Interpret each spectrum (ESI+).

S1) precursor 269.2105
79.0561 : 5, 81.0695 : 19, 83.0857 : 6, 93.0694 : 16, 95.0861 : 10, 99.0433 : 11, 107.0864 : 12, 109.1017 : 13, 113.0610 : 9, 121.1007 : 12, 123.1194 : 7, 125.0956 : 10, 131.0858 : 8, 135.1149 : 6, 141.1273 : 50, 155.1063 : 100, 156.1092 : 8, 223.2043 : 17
Ion formula probably C16H29O3+. Confidence 0.71. Eluted at 6.7 min.
Peaks:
- 81.0695 C6H9+
- 83.0857 C6H11+
- 93.0694 C7H9+
- 95.0861 C7H11+
- 99.0433 C5H7O2+
- 107.0864 C8H11+
- 109.1017 C8H13+
- 121.1007 C9H13+
- 125.0956 C8H13O+
- 131.0858 C10H11+
- 141.1273 C9H17O+
- 155.1063 C9H15O2+

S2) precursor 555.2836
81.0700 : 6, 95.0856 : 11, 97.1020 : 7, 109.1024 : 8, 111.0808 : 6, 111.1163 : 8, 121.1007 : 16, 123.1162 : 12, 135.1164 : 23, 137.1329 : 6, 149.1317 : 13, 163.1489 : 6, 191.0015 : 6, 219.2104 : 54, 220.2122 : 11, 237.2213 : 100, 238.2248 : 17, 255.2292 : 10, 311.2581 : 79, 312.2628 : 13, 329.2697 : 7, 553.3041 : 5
Ion C25H47O11S+, likely [M+H]+ of C25H46O11S; structure open. Likely class: Glycerolipids. Confidence 0.84. Eluted at 6.8 min.
Peaks:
- 81.0700 C6H9+
- 95.0856 C7H11+
- 97.1020 C7H13+
- 111.0808 C7H11O+
- 111.1163 C8H15+
- 121.1007 C9H13+
- 123.1162 C9H15+
- 135.1164 C10H15+
- 137.1329 C10H17+
- 149.1317 C11H17+
- 163.1489 C12H19+
- 191.0015 C6H7O5S+
- 219.2104 C16H27+
- 237.2213 C16H29O+
- 311.2581 C19H35O3+
- 329.2697 C19H37O4+

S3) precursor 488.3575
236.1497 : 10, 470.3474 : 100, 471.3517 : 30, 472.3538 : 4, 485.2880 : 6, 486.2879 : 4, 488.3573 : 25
Ion formula probably C26H50NO7+. Confidence 0.73. Eluted at 5.4 min.
Peaks:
- 236.1497 C10H22NO5+
- 470.3474 C26H48NO6+ (loss of H2O)
- 488.3573 C26H50NO7+ (precursor)

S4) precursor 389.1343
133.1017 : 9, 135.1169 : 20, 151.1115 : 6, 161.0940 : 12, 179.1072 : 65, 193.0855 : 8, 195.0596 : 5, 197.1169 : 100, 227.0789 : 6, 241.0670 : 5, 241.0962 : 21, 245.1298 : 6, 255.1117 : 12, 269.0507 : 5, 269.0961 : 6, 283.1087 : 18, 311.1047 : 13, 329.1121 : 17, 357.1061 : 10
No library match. No formula scored well. Losses from the precursor: C2H4O2 to 329.1121. Small ions: 135.1169 C10H15+, 133.1017 C10H13+. Eluted at 4.5 min.

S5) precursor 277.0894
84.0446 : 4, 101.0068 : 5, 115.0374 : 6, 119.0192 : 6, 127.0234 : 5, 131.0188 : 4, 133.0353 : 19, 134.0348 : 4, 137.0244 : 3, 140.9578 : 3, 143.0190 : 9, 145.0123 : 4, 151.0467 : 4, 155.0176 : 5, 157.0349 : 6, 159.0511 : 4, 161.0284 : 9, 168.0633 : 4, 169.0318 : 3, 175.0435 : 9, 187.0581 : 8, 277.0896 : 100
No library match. No formula scored well. Losses from the precursor: C6H10O5 to 115.0374. Small ions: 84.0446 C4H6NO+. Possible markers: 84.0446 (glutamate or glutamine fragment). Eluted at 0.6 min.

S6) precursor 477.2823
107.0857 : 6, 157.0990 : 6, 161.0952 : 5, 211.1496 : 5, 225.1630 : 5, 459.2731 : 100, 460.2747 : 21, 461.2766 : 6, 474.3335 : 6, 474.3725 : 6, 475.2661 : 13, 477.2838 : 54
Ion formula probably C25H42NaO7+. Confidence 0.75. Eluted at 6.7 min.
Peaks:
- 107.0857 C8H11+
- 161.0952 C11H13O+
- 225.1630 C17H21+
- 459.2731 C25H40NaO6+ (loss of H2O)
- 477.2838 C25H42NaO7+ (precursor)

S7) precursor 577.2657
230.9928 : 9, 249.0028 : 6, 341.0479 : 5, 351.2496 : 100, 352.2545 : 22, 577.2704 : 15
A weak lead: SQMG 16:1, C25H46O11S, [M+Na]+. Confidence 0.55. Eluted at 6.8 min.
Peaks:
- 351.2496 C19H36NaO4+
- 577.2704 C25H46NaO11S+ (precursor)

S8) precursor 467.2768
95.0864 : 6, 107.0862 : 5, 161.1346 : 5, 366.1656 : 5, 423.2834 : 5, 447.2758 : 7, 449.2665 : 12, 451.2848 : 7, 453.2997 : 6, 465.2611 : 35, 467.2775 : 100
Ion formula probably C27H40NaO5+. Eluted at 6.7 min.

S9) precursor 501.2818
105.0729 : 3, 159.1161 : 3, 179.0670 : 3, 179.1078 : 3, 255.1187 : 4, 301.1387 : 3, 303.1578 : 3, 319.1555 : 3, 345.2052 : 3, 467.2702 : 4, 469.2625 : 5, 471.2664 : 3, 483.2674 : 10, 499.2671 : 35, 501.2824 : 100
Ion formula probably C27H42NaO7+. Eluted at 5.8 min.

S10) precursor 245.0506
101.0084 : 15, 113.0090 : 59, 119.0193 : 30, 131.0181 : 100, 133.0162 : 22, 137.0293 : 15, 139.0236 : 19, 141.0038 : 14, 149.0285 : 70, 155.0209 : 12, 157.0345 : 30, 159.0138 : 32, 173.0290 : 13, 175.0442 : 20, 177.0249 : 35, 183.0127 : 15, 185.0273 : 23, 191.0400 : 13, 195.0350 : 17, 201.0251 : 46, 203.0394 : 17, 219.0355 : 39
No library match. No formula scored well. Losses from the precursor: C2H2O to 203.0394, C5H8O4 to 113.0090. Eluted at 1.1 min.

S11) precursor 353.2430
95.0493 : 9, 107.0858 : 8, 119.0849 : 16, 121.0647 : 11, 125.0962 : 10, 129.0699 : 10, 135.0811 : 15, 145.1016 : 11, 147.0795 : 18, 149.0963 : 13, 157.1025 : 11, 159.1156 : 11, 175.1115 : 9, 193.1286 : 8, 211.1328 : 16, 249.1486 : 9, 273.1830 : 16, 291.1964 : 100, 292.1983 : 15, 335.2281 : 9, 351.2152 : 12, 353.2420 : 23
Ion formula probably C19H33N2O4+. Confidence 0.77. Eluted at 4.7 min.
Peaks:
- 95.0493 C6H7O+
- 107.0858 C8H11+
- 119.0849 C9H11+
- 121.0647 C8H9O+
- 125.0962 C8H13O+
- 129.0699 C10H9+
- 135.0811 C9H11O+
- 145.1016 C11H13+
- 147.0795 C10H11O+
- 149.0963 C10H13O+
- 175.1115 C12H15O+
- 211.1328 C12H19O3+
- 249.1486 C15H21O3+
- 291.1964 C18H27O3+ (loss of CH6N2O)
- 353.2420 C19H33N2O4+ (precursor)

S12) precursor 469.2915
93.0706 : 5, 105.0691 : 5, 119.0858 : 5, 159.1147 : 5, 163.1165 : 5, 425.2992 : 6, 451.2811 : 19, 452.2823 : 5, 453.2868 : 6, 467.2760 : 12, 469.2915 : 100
Ion formula probably C27H42NaO5+. This scan alone may not settle the call. Confidence 0.70. Eluted at 6.0 min.
Peaks:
- 93.0706 C7H9+
- 105.0691 C8H9+
- 119.0858 C9H11+
- 451.2811 C27H40NaO4+ (loss of H2O)
- 469.2915 C27H42NaO5+ (precursor)

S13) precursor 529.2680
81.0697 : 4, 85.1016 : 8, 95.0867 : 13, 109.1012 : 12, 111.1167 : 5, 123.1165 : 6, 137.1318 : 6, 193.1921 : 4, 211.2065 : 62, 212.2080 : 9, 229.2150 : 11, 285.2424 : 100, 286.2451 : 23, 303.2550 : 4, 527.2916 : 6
Probably SQMG 14:0, C23H44O11S, as [M+H]+. Confidence 0.81. Eluted at 6.6 min.
Peaks:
- 81.0697 C6H9+
- 85.1016 C6H13+
- 109.1012 C8H13+
- 111.1167 C8H15+
- 123.1165 C9H15+
- 137.1318 C10H17+
- 211.2065 C14H27O+
- 285.2424 C17H33O3+

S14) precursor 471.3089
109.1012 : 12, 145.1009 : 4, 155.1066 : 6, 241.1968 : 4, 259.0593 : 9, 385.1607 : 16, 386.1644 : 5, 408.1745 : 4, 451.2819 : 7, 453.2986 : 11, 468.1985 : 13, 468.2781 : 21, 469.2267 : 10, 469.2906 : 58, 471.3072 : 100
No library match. No formula scored well. Losses from the precursor: H2O to 453.2986. Small ions: 155.1066 C9H15O2+, 145.1009 C11H13+, 109.1012 C8H13+. Eluted at 6.3 min.

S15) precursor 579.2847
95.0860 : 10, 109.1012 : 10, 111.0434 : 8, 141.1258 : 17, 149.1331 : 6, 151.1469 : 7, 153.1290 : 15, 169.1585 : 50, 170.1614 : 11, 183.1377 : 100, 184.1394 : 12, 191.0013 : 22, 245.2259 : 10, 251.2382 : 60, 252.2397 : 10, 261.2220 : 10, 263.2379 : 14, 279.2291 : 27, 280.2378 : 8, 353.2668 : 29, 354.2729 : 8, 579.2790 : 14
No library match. No formula scored well. Small ions: 149.1331 C11H17+, 109.1012 C8H13+, 95.0860 C7H11+. Eluted at 6.3 min.

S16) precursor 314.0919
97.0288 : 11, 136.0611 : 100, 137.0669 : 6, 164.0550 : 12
[M+H]+ of C11H15N5O4S, probably 5'-Deoxy-5'-(methylsulfinyl)adenosine, C[S+]([O-])CC1OC(n2cnc3c(N)ncnc32)C(O)C1O. Confidence 0.71. Eluted at 1.3 min.
Peaks:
- 97.0288 C5H5O2+
Ranked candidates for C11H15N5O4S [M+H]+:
- 5'-Deoxy-5'-(methylsulfinyl)adenosine, C[S+]([O-])CC1OC(n2cnc3c(N)ncnc32)C(O)C1O 0.71
- something else 0.29

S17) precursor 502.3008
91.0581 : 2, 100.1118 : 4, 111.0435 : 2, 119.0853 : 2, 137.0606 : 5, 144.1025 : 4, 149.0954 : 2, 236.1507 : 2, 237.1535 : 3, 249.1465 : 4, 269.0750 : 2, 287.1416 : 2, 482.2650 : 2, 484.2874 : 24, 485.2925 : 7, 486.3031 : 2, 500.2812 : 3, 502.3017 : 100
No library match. No formula scored well. Small ions: 144.1025 C7H14NO2+, 119.0853 C9H11+, 100.1118 C6H14N+. Eluted at 4.7 min.

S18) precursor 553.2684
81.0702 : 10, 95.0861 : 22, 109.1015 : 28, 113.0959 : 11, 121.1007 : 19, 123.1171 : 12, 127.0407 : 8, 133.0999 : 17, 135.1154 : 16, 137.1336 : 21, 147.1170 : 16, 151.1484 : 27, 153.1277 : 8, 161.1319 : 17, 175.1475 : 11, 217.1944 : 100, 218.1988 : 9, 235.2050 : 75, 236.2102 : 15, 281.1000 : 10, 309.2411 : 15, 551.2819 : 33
Ion formula probably C25H45O11S+. Confidence 0.59. Eluted at 5.6 min.
Peaks:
- 81.0702 C6H9+
- 95.0861 C7H11+
- 109.1015 C8H13+
- 113.0959 C7H13O+
- 121.1007 C9H13+
- 123.1171 C9H15+
- 147.1170 C11H15+
- 151.1484 C11H19+
- 153.1277 C10H17O+
- 161.1319 C12H17+
- 175.1475 C13H19+
- 217.1944 C16H25+
- 235.2050 C16H27O+
- 281.1000 C18H17OS+
- 309.2411 C19H33O3+

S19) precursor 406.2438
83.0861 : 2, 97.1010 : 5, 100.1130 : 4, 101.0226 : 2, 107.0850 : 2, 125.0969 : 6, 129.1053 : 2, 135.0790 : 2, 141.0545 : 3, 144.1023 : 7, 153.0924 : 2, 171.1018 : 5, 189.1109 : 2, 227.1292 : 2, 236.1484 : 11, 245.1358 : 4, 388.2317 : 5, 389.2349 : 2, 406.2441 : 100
Ion formula probably C19H36NO8+. Confidence 0.62. Eluted at 4.2 min.
Peaks:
- 83.0861 C6H11+
- 97.1010 C7H13+
- 101.0226 C4H5O3+
- 107.0850 C8H11+
- 125.0969 C8H13O+
- 141.0545 C7H9O3+
- 144.1023 C7H14NO2+
- 171.1018 C9H15O3+
- 236.1484 C10H22NO5+
- 388.2317 C19H34NO7+ (loss of H2O)
- 406.2441 C19H36NO8+ (precursor)

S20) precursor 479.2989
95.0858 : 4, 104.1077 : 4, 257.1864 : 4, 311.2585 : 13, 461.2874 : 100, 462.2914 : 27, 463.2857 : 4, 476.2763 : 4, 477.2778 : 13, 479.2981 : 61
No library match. Formula candidates: C25H44NaO7+, score 0.46; C26H40N4NaO3+, score 0.11. Losses from the precursor: H2O to 461.2874. Eluted at 6.9 min.

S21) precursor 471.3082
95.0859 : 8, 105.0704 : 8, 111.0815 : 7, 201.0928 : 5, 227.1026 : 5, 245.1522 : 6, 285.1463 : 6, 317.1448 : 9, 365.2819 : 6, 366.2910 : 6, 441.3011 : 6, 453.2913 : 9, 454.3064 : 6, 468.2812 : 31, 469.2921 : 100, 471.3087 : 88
Ion formula probably C27H44NaO5+. Eluted at 6.9 min.

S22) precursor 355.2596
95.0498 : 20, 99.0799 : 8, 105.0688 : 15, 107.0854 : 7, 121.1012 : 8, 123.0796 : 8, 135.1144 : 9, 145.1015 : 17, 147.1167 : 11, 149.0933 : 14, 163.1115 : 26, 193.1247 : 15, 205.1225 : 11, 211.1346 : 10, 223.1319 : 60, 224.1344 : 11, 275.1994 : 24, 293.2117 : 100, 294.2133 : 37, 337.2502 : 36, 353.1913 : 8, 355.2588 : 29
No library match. No formula scored well. Small ions: 147.1167 C11H15+, 145.1015 C11H13+, 121.1012 C9H13+, 107.0854 C8H11+, 95.0498 C6H7O+. Eluted at 4.8 min.

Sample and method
Species: Sargassum
Acquired on: maXis
Preparation in this study: 50% methanol/water extracts of dried seaweed; LC-MS/MS on a Bruker maXis qTOF.
Extract: 50% methanol/water
Material: seaweed thallus
Study: Macroalgae samples from Kona, HI
Keywords: seaweed, macroalgae
Accession: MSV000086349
